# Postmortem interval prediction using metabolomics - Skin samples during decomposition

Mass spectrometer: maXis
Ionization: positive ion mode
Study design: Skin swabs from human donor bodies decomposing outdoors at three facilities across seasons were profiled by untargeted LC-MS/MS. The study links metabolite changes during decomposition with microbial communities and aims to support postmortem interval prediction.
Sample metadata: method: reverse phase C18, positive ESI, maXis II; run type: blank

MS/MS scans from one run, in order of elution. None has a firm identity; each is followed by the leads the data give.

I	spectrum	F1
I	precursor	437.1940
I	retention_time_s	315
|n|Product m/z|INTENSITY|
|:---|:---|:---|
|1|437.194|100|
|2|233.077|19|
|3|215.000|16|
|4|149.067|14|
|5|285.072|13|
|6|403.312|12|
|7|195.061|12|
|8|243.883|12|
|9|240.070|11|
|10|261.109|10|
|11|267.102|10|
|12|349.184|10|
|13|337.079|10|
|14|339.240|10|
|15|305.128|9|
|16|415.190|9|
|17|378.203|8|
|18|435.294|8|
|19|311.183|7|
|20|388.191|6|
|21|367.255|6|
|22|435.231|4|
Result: Tentative composition C24H30NaO6+. Another ion of the same compound would help confirm this.

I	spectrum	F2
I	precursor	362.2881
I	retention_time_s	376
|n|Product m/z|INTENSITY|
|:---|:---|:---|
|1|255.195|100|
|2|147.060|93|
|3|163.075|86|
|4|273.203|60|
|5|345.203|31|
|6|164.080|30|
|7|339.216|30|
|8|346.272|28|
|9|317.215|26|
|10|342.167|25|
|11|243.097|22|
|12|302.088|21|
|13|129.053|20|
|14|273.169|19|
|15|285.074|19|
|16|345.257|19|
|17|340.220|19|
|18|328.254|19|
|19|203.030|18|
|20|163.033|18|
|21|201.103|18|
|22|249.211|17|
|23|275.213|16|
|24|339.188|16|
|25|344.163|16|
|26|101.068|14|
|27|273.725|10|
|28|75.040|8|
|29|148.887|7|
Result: Ion formula C19H40NO5+; adduct and structure open. This scan alone may not settle the call. Some main peaks are unassigned, so the spectrum may be mixed.

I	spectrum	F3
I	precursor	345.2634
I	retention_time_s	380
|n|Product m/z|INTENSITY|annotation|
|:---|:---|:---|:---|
|1|255.196|100|C15H27O3+ (C4H10O2 lost)|
|2|129.055|49|C6H9O3+|
|3|273.206|31|C15H29O4+ (C4H8O lost)|
|4|147.064|28|C6H11O4+ (C13H26O lost)|
|5|111.046|18||
|6|163.077|16|C10H11O2+ (C9H26O3 lost)|
|7|101.061|13|C5H9O2+|
|8|256.202|12||
|9|201.115|6||
|10|127.149|6|C9H19+|
|11|274.205|5||
|12|130.057|4||
|13|257.205|4||
|14|164.081|3||
|15|105.032|3||
|16|85.100|3||
|17|112.050|3||
|18|327.264|2||
|19|148.058|2||
|20|273.138|2||
|21|327.232|2||
Result: [M+H]+ of C19H36O5; a weak lead is 1-O-decyl 6-O-(2-methoxyethyl) hexanedioate, CCCCCCCCCCOC(=O)CCCCC(=O)OCCOC or something close to it. Likely class: Fatty Acyls.

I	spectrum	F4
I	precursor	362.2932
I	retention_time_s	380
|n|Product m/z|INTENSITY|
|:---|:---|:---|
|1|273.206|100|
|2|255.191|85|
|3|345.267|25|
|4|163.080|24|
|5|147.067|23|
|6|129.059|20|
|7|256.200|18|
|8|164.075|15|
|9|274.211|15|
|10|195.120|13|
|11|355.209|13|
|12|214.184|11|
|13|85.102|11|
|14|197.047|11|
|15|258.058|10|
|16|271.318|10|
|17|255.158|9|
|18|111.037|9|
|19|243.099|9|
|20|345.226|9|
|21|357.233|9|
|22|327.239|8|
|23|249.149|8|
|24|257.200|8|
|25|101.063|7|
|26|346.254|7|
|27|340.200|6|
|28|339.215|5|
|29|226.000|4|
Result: Tentative composition C19H40NO5+. This scan alone may not settle the call.

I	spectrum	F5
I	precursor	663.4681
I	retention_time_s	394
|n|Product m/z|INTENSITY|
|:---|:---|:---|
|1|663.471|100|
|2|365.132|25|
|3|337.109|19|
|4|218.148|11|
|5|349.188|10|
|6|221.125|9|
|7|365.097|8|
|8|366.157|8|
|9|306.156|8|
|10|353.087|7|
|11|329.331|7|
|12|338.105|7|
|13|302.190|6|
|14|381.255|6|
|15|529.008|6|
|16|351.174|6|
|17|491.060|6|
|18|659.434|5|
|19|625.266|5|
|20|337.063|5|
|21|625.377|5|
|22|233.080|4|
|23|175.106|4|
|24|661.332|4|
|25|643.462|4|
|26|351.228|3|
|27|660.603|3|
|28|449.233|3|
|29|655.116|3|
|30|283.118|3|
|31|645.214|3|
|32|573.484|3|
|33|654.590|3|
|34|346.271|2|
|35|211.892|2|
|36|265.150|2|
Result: Tentative composition C33H68NaO11+. Another ion of the same compound would help confirm this.

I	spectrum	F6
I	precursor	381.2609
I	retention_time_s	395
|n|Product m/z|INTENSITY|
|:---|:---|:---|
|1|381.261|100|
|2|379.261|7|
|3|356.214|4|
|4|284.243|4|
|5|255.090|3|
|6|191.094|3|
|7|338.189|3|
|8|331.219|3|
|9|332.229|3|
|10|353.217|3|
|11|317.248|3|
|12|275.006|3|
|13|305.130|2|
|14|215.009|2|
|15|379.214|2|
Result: Ion formula C20H38NaO5+; adduct and structure open. Another ion of the same compound would help confirm this.

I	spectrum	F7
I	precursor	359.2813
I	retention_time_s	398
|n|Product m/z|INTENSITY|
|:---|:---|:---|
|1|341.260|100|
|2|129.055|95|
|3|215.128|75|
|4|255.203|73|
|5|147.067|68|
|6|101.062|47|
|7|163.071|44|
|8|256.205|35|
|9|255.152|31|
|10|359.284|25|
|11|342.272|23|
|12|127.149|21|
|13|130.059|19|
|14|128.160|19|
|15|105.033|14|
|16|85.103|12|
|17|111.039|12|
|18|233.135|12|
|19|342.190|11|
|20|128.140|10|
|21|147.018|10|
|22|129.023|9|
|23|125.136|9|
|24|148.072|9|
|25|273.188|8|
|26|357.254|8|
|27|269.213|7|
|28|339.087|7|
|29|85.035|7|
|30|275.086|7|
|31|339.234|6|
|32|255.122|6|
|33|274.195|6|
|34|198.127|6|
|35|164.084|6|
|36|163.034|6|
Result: Ion formula C20H39O5+; adduct and structure open. This scan alone may not settle the call. Some main peaks are unassigned, so the spectrum may be mixed.

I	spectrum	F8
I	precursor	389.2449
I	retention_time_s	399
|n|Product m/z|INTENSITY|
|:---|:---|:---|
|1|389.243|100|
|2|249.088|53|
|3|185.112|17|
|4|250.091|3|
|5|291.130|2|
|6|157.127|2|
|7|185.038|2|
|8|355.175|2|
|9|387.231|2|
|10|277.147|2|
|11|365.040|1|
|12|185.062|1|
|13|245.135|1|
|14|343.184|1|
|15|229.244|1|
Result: Tentative formulas, best first: C19H37N2O4S+ (61% of fragment height).

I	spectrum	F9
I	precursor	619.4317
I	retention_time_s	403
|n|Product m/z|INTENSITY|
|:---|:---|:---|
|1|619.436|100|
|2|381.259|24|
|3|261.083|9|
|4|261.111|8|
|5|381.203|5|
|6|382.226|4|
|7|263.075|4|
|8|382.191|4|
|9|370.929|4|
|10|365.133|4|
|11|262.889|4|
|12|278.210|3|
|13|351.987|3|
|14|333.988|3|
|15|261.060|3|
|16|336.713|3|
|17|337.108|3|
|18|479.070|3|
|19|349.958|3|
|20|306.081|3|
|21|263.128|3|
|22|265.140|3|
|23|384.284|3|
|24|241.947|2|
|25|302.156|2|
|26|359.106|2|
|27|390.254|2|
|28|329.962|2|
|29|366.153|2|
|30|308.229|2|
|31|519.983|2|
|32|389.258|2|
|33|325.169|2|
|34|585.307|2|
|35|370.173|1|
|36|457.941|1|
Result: Tentative composition C31H64NaO10+. Another ion of the same compound would help confirm this.

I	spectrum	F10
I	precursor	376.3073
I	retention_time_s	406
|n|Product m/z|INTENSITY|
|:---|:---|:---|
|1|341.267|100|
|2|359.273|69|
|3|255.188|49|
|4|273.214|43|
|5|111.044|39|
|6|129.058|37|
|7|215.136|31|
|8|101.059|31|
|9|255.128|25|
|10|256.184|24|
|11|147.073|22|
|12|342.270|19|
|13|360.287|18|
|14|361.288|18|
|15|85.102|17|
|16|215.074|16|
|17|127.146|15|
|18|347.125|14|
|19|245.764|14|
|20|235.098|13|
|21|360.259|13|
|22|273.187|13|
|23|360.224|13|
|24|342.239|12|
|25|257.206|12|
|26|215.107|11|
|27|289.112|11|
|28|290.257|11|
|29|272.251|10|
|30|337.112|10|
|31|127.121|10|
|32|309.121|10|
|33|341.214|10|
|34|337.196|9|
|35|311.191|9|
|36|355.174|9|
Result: Fragments with one fitting formula: 127.146 C9H19+, 85.102 C6H13+.

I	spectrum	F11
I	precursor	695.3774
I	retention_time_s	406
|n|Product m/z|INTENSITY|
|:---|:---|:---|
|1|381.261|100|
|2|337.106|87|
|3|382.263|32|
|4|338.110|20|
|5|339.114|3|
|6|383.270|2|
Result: Tentative formulas, best first: C40H55O10+ (94% of fragment height).

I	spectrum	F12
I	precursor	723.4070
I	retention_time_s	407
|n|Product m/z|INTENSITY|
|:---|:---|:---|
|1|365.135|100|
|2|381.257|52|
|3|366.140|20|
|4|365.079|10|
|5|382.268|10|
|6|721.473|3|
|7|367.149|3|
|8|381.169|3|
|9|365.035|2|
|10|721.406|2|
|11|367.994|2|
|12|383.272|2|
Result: Tentative formulas, best first: C42H59O10+ (78% of fragment height).

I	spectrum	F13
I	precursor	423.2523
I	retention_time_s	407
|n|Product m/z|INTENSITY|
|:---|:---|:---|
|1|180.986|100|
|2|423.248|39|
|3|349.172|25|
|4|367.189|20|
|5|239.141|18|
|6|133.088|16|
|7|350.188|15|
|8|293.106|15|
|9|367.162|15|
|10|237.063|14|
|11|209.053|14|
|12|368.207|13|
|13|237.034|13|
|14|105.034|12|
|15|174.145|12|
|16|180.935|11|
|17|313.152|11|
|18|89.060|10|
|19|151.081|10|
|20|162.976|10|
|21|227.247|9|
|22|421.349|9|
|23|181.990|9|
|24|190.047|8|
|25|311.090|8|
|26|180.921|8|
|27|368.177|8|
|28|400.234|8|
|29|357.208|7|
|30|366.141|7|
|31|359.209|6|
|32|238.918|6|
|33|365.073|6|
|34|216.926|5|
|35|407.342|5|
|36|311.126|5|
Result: Tentative composition C20H40O7P+. This scan alone may not settle the call. Some main peaks are unassigned, so the spectrum may be mixed.

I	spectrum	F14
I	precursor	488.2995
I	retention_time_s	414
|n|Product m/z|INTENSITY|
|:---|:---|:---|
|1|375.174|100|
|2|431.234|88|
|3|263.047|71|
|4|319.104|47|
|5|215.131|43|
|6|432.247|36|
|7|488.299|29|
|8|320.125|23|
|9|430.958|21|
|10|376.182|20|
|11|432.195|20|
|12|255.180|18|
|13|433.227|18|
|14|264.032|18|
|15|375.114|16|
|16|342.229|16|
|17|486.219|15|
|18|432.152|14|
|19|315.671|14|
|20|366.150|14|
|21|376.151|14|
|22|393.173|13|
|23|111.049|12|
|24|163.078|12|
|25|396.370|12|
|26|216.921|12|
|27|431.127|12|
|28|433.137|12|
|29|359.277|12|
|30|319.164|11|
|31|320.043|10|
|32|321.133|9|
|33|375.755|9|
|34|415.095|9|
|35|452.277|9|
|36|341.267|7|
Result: Tentative composition C29H44O4P+. The selected precursor is its M+1 isotope peak.

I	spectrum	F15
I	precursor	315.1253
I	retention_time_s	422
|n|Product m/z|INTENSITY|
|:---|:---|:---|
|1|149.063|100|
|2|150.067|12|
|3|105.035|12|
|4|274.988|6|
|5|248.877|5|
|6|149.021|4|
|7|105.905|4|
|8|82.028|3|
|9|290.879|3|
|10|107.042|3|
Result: Ion formula C18H19O5+; adduct and structure open. This scan alone may not settle the call. Some main peaks are unassigned, so the spectrum may be mixed.

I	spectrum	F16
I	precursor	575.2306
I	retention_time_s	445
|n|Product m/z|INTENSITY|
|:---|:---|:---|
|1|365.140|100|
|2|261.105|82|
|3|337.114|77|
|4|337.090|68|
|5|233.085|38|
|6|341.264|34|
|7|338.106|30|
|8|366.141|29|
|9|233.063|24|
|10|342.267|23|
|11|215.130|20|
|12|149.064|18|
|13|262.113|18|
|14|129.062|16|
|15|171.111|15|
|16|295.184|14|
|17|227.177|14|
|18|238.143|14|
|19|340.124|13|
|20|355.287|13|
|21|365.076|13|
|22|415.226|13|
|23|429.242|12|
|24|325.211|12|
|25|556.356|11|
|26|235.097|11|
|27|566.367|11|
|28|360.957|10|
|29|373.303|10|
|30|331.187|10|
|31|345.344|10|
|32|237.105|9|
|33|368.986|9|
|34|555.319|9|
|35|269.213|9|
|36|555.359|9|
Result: Tentative composition C31H36NaO9+. This scan alone may not settle the call. Some main peaks are unassigned, so the spectrum may be mixed.
